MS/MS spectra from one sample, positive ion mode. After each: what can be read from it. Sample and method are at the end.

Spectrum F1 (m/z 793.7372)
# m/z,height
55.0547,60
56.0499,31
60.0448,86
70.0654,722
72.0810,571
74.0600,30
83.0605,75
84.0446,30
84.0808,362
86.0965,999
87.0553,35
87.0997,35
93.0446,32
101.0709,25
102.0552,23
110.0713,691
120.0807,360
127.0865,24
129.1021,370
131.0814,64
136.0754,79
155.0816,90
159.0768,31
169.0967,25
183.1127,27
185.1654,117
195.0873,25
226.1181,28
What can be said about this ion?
Low-mass fragments fit 155.0816 C7H11N2O2+, 136.0754 C8H10NO+, 131.0814 C5H11N2O2+, 129.1021 C6H13N2O+, 120.0807 C8H10N+, 110.0713 C5H8N3+, 86.0965 C5H12N+, 84.0808 C5H10N+, 83.0605 C4H7N2+, 72.0810 C4H10N+, 70.0654 C4H8N+, 60.0448 C2H6NO+, 55.0547 C4H7+. Often a marker: 120.0807 (phenylalanine immonium), 110.0713 (histidine immonium), 86.0965 (leucine or isoleucine immonium); isomers are possible. It comes off at 271 s.

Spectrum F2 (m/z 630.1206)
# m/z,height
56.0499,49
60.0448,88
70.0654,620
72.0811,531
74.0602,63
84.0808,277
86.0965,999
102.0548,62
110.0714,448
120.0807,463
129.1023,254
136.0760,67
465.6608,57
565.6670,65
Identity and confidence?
Low-mass fragments fit 136.0760 C8H10NO+, 129.1023 C6H13N2O+, 120.0807 C8H10N+, 110.0714 C5H8N3+, 102.0548 C4H8NO2+, 86.0965 C5H12N+, 84.0808 C5H10N+, 74.0602 C3H8NO+, 72.0811 C4H10N+, 70.0654 C4H8N+, 60.0448 C2H6NO+. Often a marker: 120.0807 (phenylalanine immonium), 110.0714 (histidine immonium), 86.0965 (leucine or isoleucine immonium); isomers are possible. Candidate ion formulas, none certain: C19H30N5O15P2+ (93% of fragment height). It comes off at 271 s.

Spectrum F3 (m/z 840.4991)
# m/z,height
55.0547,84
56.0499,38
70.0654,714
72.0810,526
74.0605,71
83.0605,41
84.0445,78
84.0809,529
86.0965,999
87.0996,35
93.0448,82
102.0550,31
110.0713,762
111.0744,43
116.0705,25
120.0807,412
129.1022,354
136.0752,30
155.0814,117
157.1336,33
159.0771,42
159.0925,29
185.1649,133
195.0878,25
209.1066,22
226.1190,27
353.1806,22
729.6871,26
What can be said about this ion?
Low-mass fragments fit 155.0814 C7H11N2O2+, 129.1022 C6H13N2O+, 120.0807 C8H10N+, 110.0713 C5H8N3+, 93.0448 C5H5N2+, 86.0965 C5H12N+, 84.0809 C5H10N+, 84.0445 C4H6NO+, 74.0605 C3H8NO+, 72.0810 C4H10N+, 70.0654 C4H8N+, 55.0547 C4H7+. Often a marker: 120.0807 (phenylalanine immonium), 110.0713 (histidine immonium), 86.0965 (leucine or isoleucine immonium); isomers are possible. It comes off at 272 s.

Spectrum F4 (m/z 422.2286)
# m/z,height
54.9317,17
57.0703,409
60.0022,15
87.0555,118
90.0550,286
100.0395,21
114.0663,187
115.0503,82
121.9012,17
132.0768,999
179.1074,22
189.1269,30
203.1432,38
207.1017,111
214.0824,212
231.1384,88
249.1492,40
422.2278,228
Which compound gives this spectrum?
Candidate ion formulas, none certain: C21H32N3O6+ (90% of fragment height). Top candidate: [M+H]+ of C21H31N3O6. Assuming C21H32N3O6+: fragment formulas: 249.1492 C15H21O3+, 231.1384 C15H19O2+, 214.0824 C8H12N3O4+, 207.1017 C12H15O3+, 132.0768 C4H10N3O2+, 115.0503 C4H7N2O2+, 114.0663 C4H8N3O+, 90.0550 C3H8NO2+, 87.0555 C3H7N2O+, 57.0703 C4H9+. It comes off at 279 s.

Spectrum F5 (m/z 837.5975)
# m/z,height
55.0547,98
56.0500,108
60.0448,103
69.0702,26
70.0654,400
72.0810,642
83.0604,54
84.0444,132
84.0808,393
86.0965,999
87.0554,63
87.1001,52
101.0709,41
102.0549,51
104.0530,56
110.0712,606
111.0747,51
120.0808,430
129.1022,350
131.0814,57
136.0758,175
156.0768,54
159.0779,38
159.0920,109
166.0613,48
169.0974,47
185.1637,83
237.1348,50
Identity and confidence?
Low-mass fragments fit 159.0920 C10H11N2+, 156.0768 C6H10N3O2+, 136.0758 C8H10NO+, 131.0814 C5H11N2O2+, 129.1022 C6H13N2O+, 120.0808 C8H10N+, 110.0712 C5H8N3+, 102.0549 C4H8NO2+, 87.0554 C3H7N2O+, 86.0965 C5H12N+, 84.0808 C5H10N+, 84.0444 C4H6NO+, 83.0604 C4H7N2+, 72.0810 C4H10N+, 70.0654 C4H8N+, 60.0448 C2H6NO+, 56.0500 C3H6N+, 55.0547 C4H7+. Often a marker: 136.0758 (tyrosine immonium), 120.0808 (phenylalanine immonium), 110.0712 (histidine immonium); isomers are possible. It comes off at 279 s.

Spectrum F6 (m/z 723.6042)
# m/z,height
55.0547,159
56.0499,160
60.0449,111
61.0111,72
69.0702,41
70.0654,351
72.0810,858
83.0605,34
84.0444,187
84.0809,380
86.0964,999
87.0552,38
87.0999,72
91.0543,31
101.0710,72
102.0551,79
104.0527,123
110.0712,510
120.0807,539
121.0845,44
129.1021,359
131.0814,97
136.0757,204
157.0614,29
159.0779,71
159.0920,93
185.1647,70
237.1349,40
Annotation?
Low-mass fragments fit 159.0920 C10H11N2+, 136.0757 C8H10NO+, 131.0814 C5H11N2O2+, 129.1021 C6H13N2O+, 120.0807 C8H10N+, 110.0712 C5H8N3+, 102.0551 C4H8NO2+, 101.0710 C4H9N2O+, 86.0964 C5H12N+, 84.0809 C5H10N+, 84.0444 C4H6NO+, 72.0810 C4H10N+, 70.0654 C4H8N+, 60.0449 C2H6NO+, 56.0499 C3H6N+, 55.0547 C4H7+. Often a marker: 136.0757 (tyrosine immonium), 120.0807 (phenylalanine immonium), 110.0712 (histidine immonium); isomers are possible. It comes off at 280 s.

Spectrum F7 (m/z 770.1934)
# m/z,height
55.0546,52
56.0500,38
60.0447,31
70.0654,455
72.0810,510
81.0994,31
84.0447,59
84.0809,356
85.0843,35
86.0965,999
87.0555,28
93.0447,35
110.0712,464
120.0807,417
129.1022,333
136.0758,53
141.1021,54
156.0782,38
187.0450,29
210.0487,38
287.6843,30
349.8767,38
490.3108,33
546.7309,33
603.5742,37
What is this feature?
Low-mass fragments fit 141.1021 C7H13N2O+, 136.0758 C8H10NO+, 129.1022 C6H13N2O+, 120.0807 C8H10N+, 110.0712 C5H8N3+, 86.0965 C5H12N+, 84.0809 C5H10N+, 84.0447 C4H6NO+, 72.0810 C4H10N+, 70.0654 C4H8N+, 55.0546 C4H7+. Often a marker: 120.0807 (phenylalanine immonium), 110.0712 (histidine immonium), 86.0965 (leucine or isoleucine immonium); isomers are possible. It comes off at 281 s.

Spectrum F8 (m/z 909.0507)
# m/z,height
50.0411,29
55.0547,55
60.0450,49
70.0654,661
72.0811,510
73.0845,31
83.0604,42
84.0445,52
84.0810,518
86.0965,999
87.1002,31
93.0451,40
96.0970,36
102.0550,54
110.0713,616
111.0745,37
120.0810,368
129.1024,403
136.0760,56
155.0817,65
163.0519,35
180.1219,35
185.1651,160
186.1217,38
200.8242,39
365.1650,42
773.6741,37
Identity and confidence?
Low-mass fragments fit 155.0817 C7H11N2O2+, 136.0760 C8H10NO+, 129.1024 C6H13N2O+, 120.0810 C8H10N+, 110.0713 C5H8N3+, 102.0550 C4H8NO2+, 86.0965 C5H12N+, 84.0810 C5H10N+, 84.0445 C4H6NO+, 72.0811 C4H10N+, 70.0654 C4H8N+, 55.0547 C4H7+. Often a marker: 120.0810 (phenylalanine immonium), 110.0713 (histidine immonium), 86.0965 (leucine or isoleucine immonium); isomers are possible. It comes off at 292 s.

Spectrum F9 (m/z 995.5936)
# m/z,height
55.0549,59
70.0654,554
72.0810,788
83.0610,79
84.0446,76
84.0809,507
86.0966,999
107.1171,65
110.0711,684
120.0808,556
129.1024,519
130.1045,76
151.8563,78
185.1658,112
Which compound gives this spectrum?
Tentative composition C50H79N10O11+. Confidence 0.77. It comes off at 298 s.
Fragment ions: 55.0549: C4H7+; 70.0654: C4H8N+; 72.0810: C4H10N+; 83.0610: C4H7N2+; 84.0446: C4H6NO+; 84.0809: C5H10N+; 86.0966: C5H12N+; 110.0711: C5H8N3+; 120.0808: C8H10N+; 129.1024: C6H13N2O+; 185.1658: C10H21N2O+

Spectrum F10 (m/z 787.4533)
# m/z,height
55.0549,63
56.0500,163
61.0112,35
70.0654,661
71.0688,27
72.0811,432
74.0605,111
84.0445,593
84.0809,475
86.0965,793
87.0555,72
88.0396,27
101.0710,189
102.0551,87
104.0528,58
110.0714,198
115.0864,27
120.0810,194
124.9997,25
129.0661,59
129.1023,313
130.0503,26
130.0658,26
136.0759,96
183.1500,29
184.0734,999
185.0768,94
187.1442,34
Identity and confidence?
Low-mass fragments fit 136.0759 C8H10NO+, 129.1023 C6H13N2O+, 129.0661 C5H9N2O2+, 120.0810 C8H10N+, 110.0714 C5H8N3+, 102.0551 C4H8NO2+, 101.0710 C4H9N2O+, 87.0555 C3H7N2O+, 86.0965 C5H12N+, 84.0809 C5H10N+, 84.0445 C4H6NO+, 74.0605 C3H8NO+, 72.0811 C4H10N+, 70.0654 C4H8N+, 56.0500 C3H6N+. Often a marker: 120.0810 (phenylalanine immonium), 110.0714 (histidine immonium), 84.0809 (lysine or pipecolate immonium); isomers are possible. It comes off at 315 s.

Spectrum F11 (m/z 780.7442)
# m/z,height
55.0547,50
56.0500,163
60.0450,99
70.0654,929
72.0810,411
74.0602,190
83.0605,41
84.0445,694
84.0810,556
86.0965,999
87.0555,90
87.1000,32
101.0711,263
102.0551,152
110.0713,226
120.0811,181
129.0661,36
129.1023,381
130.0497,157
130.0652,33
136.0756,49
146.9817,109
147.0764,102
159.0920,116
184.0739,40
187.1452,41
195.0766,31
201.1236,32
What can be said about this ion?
Low-mass fragments fit 159.0920 C10H11N2+, 147.0764 C5H11N2O3+, 130.0497 C5H8NO3+, 129.1023 C6H13N2O+, 120.0811 C8H10N+, 110.0713 C5H8N3+, 102.0551 C4H8NO2+, 101.0711 C4H9N2O+, 87.0555 C3H7N2O+, 86.0965 C5H12N+, 84.0810 C5H10N+, 84.0445 C4H6NO+, 74.0602 C3H8NO+, 72.0810 C4H10N+, 70.0654 C4H8N+, 56.0500 C3H6N+, 55.0547 C4H7+. Often a marker: 120.0811 (phenylalanine immonium), 110.0713 (histidine immonium), 84.0810 (lysine or pipecolate immonium); isomers are possible. It comes off at 316 s.

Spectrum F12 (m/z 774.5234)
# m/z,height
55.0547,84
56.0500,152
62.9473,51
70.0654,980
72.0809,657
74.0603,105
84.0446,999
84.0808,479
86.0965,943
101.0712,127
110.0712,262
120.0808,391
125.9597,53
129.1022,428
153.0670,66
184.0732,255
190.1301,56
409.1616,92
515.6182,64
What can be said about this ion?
Low-mass fragments fit 129.1022 C6H13N2O+, 120.0808 C8H10N+, 110.0712 C5H8N3+, 101.0712 C4H9N2O+, 86.0965 C5H12N+, 84.0808 C5H10N+, 84.0446 C4H6NO+, 74.0603 C3H8NO+, 72.0809 C4H10N+, 70.0654 C4H8N+, 56.0500 C3H6N+, 55.0547 C4H7+. Often a marker: 120.0808 (phenylalanine immonium), 110.0712 (histidine immonium), 84.0808 (lysine or pipecolate immonium); isomers are possible. It comes off at 318 s.

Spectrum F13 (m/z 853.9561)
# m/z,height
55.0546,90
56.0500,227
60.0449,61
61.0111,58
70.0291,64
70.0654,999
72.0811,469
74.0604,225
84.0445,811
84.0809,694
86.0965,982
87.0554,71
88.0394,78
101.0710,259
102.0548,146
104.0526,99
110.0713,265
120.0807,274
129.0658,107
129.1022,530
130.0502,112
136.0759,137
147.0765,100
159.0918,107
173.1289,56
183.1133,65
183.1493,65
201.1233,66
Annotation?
Low-mass fragments fit 173.1289 C8H17N2O2+, 159.0918 C10H11N2+, 147.0765 C5H11N2O3+, 136.0759 C8H10NO+, 130.0502 C5H8NO3+, 129.1022 C6H13N2O+, 129.0658 C5H9N2O2+, 120.0807 C8H10N+, 110.0713 C5H8N3+, 102.0548 C4H8NO2+, 101.0710 C4H9N2O+, 88.0394 C3H6NO2+, 87.0554 C3H7N2O+, 86.0965 C5H12N+, 84.0809 C5H10N+, 84.0445 C4H6NO+, 74.0604 C3H8NO+, 72.0811 C4H10N+, 70.0654 C4H8N+, 70.0291 C3H4NO+, 60.0449 C2H6NO+, 56.0500 C3H6N+, 55.0546 C4H7+. Often a marker: 120.0807 (phenylalanine immonium), 110.0713 (histidine immonium), 86.0965 (leucine or isoleucine immonium); isomers are possible. It comes off at 320 s.

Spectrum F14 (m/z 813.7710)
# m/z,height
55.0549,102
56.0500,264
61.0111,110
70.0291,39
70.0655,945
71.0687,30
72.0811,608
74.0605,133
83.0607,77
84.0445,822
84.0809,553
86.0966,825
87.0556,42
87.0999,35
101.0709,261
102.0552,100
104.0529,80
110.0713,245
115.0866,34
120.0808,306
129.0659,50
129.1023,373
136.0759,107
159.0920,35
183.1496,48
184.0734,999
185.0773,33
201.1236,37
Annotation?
Low-mass fragments fit 136.0759 C8H10NO+, 129.1023 C6H13N2O+, 120.0808 C8H10N+, 110.0713 C5H8N3+, 102.0552 C4H8NO2+, 101.0709 C4H9N2O+, 86.0966 C5H12N+, 84.0809 C5H10N+, 84.0445 C4H6NO+, 83.0607 C4H7N2+, 74.0605 C3H8NO+, 72.0811 C4H10N+, 70.0655 C4H8N+, 56.0500 C3H6N+. Often a marker: 120.0808 (phenylalanine immonium), 110.0713 (histidine immonium), 84.0809 (lysine or pipecolate immonium); isomers are possible. It comes off at 322 s.

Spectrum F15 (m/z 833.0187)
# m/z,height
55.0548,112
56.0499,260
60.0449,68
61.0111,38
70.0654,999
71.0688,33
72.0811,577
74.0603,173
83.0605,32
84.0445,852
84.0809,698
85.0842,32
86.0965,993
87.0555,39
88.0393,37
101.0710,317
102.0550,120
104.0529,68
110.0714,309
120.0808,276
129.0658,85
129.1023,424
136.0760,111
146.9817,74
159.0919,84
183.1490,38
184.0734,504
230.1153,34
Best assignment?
Low-mass fragments fit 159.0919 C10H11N2+, 136.0760 C8H10NO+, 129.1023 C6H13N2O+, 129.0658 C5H9N2O2+, 120.0808 C8H10N+, 110.0714 C5H8N3+, 102.0550 C4H8NO2+, 101.0710 C4H9N2O+, 86.0965 C5H12N+, 84.0809 C5H10N+, 84.0445 C4H6NO+, 74.0603 C3H8NO+, 72.0811 C4H10N+, 70.0654 C4H8N+, 60.0449 C2H6NO+, 56.0499 C3H6N+. Often a marker: 120.0808 (phenylalanine immonium), 110.0714 (histidine immonium), 84.0809 (lysine or pipecolate immonium); isomers are possible. It comes off at 324 s.

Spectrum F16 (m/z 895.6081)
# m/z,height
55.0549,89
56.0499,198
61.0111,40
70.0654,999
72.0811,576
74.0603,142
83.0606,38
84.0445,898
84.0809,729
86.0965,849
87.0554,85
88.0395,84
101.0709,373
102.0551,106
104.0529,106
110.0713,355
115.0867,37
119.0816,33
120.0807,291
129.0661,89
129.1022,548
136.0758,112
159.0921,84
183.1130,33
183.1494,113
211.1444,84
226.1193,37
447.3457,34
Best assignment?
Low-mass fragments fit 159.0921 C10H11N2+, 136.0758 C8H10NO+, 129.1022 C6H13N2O+, 129.0661 C5H9N2O2+, 120.0807 C8H10N+, 110.0713 C5H8N3+, 102.0551 C4H8NO2+, 101.0709 C4H9N2O+, 88.0395 C3H6NO2+, 87.0554 C3H7N2O+, 86.0965 C5H12N+, 84.0809 C5H10N+, 84.0445 C4H6NO+, 74.0603 C3H8NO+, 72.0811 C4H10N+, 70.0654 C4H8N+, 56.0499 C3H6N+. Often a marker: 120.0807 (phenylalanine immonium), 110.0713 (histidine immonium), 86.0965 (leucine or isoleucine immonium); isomers are possible. It comes off at 337 s.

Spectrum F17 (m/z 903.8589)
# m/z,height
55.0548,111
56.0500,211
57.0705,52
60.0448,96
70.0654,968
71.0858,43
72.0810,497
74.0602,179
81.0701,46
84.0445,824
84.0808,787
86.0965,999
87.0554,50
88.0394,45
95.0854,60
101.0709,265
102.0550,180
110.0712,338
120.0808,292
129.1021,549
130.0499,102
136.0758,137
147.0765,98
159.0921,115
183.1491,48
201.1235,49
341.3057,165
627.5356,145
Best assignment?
Low-mass fragments fit 159.0921 C10H11N2+, 147.0765 C5H11N2O3+, 136.0758 C8H10NO+, 130.0499 C5H8NO3+, 129.1021 C6H13N2O+, 120.0808 C8H10N+, 110.0712 C5H8N3+, 102.0550 C4H8NO2+, 101.0709 C4H9N2O+, 95.0854 C7H11+, 87.0554 C3H7N2O+, 86.0965 C5H12N+, 84.0808 C5H10N+, 84.0445 C4H6NO+, 74.0602 C3H8NO+, 72.0810 C4H10N+, 70.0654 C4H8N+, 60.0448 C2H6NO+, 57.0705 C4H9+, 56.0500 C3H6N+, 55.0548 C4H7+. Often a marker: 120.0808 (phenylalanine immonium), 110.0712 (histidine immonium), 86.0965 (leucine or isoleucine immonium); isomers are possible. It comes off at 341 s.

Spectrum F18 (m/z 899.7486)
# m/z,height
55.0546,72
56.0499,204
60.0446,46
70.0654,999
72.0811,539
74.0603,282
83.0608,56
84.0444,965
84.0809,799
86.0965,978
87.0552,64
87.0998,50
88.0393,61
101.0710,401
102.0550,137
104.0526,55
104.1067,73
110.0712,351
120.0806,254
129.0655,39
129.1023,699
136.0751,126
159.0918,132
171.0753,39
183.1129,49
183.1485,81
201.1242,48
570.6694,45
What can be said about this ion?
Low-mass fragments fit 159.0918 C10H11N2+, 129.1023 C6H13N2O+, 120.0806 C8H10N+, 110.0712 C5H8N3+, 104.1067 C5H14NO+, 102.0550 C4H8NO2+, 101.0710 C4H9N2O+, 88.0393 C3H6NO2+, 87.0552 C3H7N2O+, 86.0965 C5H12N+, 84.0809 C5H10N+, 84.0444 C4H6NO+, 83.0608 C4H7N2+, 74.0603 C3H8NO+, 72.0811 C4H10N+, 70.0654 C4H8N+, 56.0499 C3H6N+, 55.0546 C4H7+. Often a marker: 120.0806 (phenylalanine immonium), 110.0712 (histidine immonium), 86.0965 (leucine or isoleucine immonium); isomers are possible. It comes off at 349 s.

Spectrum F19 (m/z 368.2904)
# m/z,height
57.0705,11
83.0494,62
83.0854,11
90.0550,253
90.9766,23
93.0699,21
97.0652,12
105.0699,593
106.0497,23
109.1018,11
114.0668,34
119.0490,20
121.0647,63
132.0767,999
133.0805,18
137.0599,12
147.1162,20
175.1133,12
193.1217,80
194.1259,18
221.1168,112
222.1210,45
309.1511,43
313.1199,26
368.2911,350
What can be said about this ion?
Tentative composition C20H38N3O3+. Confidence 0.56. It comes off at 367 s.
Fragment ions: 83.0494: C5H7O+; 90.0550: C3H8NO2+; 105.0699: C8H9+; 121.0647: C8H9O+; 132.0767: C4H10N3O2+; 193.1217: C12H17O2+; 368.2911: precursor
